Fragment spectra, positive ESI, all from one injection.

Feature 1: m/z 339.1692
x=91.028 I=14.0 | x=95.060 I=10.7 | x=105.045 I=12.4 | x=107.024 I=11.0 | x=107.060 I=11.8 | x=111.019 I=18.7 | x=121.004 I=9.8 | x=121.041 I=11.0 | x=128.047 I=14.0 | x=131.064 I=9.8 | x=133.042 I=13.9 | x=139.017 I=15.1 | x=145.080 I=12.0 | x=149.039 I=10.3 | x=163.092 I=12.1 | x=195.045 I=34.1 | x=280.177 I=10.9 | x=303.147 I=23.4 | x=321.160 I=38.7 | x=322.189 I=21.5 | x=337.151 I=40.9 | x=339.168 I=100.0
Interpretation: Losses from the precursor: 2 H2O to 303.147. Small ions: 107.060 C6H7N2+, 105.045 C6H5N2+, 95.060 C5H7N2+. No formula scored well. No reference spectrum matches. tR 186 s.

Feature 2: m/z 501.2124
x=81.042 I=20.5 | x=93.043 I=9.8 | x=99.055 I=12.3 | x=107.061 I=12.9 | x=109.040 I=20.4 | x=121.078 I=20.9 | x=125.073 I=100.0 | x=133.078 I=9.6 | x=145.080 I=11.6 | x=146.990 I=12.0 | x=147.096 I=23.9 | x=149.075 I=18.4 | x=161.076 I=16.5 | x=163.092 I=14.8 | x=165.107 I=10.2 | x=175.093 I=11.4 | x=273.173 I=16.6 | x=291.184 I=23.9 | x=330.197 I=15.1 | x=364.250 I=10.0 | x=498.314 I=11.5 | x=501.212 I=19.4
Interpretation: Small ions: 99.055 C4H7N2O+. No formula scored well. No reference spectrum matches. tR 198 s.

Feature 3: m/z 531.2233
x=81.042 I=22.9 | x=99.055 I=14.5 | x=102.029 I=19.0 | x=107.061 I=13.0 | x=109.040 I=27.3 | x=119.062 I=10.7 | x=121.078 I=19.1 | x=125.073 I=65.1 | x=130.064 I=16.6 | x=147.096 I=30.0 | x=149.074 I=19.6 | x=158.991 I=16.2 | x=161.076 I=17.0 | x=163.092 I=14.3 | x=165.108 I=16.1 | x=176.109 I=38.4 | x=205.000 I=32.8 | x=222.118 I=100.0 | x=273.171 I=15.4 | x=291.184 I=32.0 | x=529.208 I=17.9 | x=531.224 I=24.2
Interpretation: Small ions: 99.055 C4H7N2O+. No formula scored well. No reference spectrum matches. tR 195 s.

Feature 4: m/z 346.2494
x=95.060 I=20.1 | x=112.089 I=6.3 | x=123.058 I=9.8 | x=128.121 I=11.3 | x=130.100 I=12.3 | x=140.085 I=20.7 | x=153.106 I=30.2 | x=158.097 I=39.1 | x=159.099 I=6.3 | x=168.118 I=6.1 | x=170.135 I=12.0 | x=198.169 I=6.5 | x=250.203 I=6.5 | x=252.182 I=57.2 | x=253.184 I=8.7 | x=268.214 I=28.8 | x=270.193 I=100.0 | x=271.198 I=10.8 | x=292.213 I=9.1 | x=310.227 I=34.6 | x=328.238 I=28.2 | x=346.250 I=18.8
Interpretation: Losses from the precursor: H2O to 328.238, 2 H2O to 310.227. Small ions: 158.097 C11H12N+, 95.060 C5H7N2+. No formula scored well. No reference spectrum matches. tR 182 s.

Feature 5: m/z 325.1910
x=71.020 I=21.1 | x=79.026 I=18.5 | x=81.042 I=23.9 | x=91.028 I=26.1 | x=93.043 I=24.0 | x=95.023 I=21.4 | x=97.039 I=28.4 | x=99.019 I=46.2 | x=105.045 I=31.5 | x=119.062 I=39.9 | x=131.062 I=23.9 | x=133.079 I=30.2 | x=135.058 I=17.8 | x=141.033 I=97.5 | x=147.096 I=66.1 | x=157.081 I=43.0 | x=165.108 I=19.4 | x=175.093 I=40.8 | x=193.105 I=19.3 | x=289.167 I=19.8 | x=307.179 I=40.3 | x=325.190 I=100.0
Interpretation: Losses from the precursor: H2O to 307.179. Small ions: 105.045 C6H5N2+, 99.019 C3H3N2O2+, 95.023 C4H3N2O+. No formula scored well. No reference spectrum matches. tR 208 s.

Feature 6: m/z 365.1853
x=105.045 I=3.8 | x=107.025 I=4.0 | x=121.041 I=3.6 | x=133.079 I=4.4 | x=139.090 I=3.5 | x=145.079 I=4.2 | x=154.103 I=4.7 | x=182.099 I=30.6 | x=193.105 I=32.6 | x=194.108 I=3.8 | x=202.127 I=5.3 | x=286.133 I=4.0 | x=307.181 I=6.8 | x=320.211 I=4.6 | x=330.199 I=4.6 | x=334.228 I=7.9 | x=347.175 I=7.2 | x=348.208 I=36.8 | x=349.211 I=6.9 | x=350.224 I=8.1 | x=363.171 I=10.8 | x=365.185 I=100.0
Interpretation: Losses from the precursor: H2O to 347.175. Small ions: 105.045 C6H5N2+. No formula scored well. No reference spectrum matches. tR 219 s.

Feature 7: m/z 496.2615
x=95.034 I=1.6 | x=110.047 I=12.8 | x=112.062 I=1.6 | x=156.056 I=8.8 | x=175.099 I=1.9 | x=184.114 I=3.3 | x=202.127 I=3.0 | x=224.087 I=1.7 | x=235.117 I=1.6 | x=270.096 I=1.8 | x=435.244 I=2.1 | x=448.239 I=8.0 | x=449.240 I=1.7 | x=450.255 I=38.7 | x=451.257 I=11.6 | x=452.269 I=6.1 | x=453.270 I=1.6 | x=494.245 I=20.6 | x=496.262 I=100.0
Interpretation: Losses from the precursor: CO2 to 452.269, CH2O2 to 450.255. No formula scored well. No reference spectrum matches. tR 188 s.

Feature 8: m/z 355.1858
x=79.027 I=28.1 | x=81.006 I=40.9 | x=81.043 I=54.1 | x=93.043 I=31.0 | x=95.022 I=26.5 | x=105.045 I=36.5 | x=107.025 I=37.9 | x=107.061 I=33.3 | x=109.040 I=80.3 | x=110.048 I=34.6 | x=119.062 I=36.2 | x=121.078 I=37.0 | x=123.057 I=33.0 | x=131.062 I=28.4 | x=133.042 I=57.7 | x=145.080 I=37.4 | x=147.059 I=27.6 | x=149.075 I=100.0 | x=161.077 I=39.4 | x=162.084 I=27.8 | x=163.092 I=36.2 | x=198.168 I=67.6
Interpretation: Small ions: 107.061 C6H7N2+, 105.045 C6H5N2+. No formula scored well. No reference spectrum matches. tR 222 s.

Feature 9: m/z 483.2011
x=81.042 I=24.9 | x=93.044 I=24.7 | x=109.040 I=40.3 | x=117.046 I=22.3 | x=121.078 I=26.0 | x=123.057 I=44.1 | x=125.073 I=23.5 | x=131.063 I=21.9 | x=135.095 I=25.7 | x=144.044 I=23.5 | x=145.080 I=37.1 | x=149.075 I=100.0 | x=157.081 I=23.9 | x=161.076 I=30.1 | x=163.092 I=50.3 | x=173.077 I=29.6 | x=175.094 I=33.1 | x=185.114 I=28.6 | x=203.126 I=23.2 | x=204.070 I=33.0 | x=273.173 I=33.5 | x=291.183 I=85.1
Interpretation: Small ions: 109.040 C5H5N2O+, 93.044 C5H5N2+. No formula scored well. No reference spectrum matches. tR 218 s.

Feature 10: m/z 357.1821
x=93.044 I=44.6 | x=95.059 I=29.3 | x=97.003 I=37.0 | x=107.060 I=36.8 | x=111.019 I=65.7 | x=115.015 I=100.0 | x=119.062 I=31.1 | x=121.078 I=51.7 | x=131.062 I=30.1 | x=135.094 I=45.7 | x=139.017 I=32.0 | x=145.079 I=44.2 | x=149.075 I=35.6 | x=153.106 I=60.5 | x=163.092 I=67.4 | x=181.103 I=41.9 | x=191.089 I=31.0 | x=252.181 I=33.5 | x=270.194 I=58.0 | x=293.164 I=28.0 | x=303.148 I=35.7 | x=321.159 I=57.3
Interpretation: Losses from the precursor: 2 H2O to 321.159. Small ions: 111.019 C4H3N2O2+, 107.060 C6H7N2+. No formula scored well. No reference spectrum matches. tR 187 s.

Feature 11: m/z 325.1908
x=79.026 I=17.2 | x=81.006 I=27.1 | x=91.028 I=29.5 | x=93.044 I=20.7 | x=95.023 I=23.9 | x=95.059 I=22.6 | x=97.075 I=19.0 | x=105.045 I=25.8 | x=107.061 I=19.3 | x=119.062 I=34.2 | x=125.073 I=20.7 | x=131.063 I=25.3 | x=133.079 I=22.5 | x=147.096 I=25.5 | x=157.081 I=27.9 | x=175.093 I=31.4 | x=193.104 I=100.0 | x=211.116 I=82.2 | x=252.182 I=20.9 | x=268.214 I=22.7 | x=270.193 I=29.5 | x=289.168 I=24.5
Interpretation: Small ions: 107.061 C6H7N2+, 97.075 C5H9N2+. No formula scored well. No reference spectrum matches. tR 188 s.

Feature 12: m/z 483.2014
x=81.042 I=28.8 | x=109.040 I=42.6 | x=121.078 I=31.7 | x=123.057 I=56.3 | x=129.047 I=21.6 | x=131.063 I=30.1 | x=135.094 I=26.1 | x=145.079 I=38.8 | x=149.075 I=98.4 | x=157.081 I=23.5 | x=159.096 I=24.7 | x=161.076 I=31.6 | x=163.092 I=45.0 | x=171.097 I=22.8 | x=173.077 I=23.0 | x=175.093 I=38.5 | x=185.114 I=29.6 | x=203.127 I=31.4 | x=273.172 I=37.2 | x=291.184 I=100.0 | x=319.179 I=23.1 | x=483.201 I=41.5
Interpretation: Losses from the precursor: C12H20O10 to 159.096. Small ions: 109.040 C5H5N2O+. No formula scored well. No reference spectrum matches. tR 221 s.

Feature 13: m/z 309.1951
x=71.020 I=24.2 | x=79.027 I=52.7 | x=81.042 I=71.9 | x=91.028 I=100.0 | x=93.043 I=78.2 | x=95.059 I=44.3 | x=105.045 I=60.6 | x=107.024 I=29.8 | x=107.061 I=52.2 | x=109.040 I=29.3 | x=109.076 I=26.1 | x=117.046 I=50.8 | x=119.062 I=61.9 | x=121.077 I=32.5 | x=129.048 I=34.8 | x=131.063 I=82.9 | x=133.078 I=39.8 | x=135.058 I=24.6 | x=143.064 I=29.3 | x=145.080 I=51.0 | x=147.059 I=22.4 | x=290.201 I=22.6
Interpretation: Small ions: 109.076 C6H9N2+, 109.040 C5H5N2O+, 105.045 C6H5N2+. No formula scored well. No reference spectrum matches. tR 213 s.

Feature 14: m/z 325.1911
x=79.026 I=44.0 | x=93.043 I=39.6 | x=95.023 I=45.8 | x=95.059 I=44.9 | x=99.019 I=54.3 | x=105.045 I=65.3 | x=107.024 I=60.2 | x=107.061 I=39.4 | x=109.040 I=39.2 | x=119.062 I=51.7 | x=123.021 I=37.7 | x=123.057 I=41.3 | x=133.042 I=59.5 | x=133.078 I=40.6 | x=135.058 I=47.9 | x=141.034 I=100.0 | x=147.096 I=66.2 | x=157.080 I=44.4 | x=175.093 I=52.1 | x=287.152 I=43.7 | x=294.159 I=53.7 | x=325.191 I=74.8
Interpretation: Small ions: 109.040 C5H5N2O+, 107.061 C6H7N2+, 105.045 C6H5N2+, 99.019 C3H3N2O2+, 95.059 C5H7N2+, 95.023 C4H3N2O+. No formula scored well. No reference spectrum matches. tR 205 s.

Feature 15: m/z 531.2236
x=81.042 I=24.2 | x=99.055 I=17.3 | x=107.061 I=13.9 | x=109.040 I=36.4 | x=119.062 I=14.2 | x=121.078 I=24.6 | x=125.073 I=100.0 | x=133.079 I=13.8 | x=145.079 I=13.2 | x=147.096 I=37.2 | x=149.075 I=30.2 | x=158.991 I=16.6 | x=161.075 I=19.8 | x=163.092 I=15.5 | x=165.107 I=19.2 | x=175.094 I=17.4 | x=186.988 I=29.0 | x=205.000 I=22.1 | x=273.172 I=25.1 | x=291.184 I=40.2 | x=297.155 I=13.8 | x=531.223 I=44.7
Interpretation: Small ions: 109.040 C5H5N2O+, 107.061 C6H7N2+, 99.055 C4H7N2O+. No formula scored well. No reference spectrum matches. tR 200 s.

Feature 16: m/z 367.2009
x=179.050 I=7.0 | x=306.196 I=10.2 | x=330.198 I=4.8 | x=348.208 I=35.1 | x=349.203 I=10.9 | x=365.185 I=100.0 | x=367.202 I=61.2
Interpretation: Tentative composition C20H28N2NaO3+. A better scan would help confirm this. tR 214 s.

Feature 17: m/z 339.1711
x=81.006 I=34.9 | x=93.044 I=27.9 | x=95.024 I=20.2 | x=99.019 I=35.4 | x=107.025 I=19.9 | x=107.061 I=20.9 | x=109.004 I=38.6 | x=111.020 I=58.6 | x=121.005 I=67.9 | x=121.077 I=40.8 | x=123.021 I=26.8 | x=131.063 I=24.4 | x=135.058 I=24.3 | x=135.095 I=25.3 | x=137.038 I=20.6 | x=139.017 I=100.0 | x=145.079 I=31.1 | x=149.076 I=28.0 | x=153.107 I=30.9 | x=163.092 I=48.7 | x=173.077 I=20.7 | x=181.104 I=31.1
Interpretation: Tentative composition C20H23N2O3+. tR 223 s.

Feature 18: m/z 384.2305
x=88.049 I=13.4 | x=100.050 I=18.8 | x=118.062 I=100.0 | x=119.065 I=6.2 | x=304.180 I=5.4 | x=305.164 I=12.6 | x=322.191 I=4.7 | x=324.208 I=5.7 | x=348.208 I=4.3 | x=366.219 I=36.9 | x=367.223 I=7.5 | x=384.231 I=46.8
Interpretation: Losses from the precursor: H2O to 366.219. Small ions: 100.050 C3H6N3O+. Candidate ion formulas, none certain: C22H30N3O3+, score 0.26. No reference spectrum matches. tR 197 s.

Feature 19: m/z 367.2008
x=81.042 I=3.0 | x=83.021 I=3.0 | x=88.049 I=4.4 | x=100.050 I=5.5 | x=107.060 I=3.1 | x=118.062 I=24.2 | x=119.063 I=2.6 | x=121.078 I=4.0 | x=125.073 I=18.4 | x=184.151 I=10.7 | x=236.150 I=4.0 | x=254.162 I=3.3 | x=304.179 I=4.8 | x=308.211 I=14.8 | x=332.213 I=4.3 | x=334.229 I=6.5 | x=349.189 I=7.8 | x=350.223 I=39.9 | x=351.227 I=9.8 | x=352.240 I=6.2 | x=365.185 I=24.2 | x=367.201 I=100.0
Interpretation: Tentative composition C22H27N2O3+. A better scan would help confirm this. tR 206 s.

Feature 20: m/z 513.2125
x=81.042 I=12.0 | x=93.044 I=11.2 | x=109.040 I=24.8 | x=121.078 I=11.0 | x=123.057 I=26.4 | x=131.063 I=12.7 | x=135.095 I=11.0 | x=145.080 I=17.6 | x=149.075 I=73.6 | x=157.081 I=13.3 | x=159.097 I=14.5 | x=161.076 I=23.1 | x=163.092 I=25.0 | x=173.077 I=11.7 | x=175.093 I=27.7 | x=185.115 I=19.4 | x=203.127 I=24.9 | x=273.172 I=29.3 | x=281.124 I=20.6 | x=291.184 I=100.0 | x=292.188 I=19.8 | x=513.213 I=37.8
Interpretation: Small ions: 93.044 C5H5N2+. No formula scored well. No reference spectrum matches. tR 218 s.

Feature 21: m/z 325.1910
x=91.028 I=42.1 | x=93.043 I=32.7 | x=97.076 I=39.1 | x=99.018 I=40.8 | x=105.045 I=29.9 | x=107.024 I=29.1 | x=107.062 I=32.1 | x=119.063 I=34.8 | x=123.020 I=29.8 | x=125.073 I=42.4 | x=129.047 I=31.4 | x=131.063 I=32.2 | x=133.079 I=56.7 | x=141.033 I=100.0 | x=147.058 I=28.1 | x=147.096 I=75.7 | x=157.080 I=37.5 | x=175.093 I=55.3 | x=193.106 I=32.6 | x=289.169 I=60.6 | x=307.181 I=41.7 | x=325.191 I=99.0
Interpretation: Losses from the precursor: H2O to 307.181, 2 H2O to 289.169. Small ions: 105.045 C6H5N2+, 99.018 C3H3N2O2+, 97.076 C5H9N2+, 91.028 C5H3N2+. No formula scored well. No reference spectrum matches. tR 203 s.

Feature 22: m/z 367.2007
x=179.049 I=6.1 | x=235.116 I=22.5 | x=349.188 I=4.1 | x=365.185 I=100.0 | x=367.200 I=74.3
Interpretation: Tentative composition C20H28N2NaO3+. A better scan would help confirm this. tR 212 s.

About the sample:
Species: Cantharellus cascadensis
Instrument: impact HD
Study design: Wild mushroom fruiting bodies collected at a regional mushroom festival were profiled by untargeted LC-MS/MS to catalogue their metabolites. Samples are many different species with no treatment groups; blanks and QC runs are included.
Setting: wild collected, mushroom festival, rural
Extract: methanol
Material: mushroom fruiting body tissue
Project: Mount Pisgah Mushrooms 2019 Samples
Accession: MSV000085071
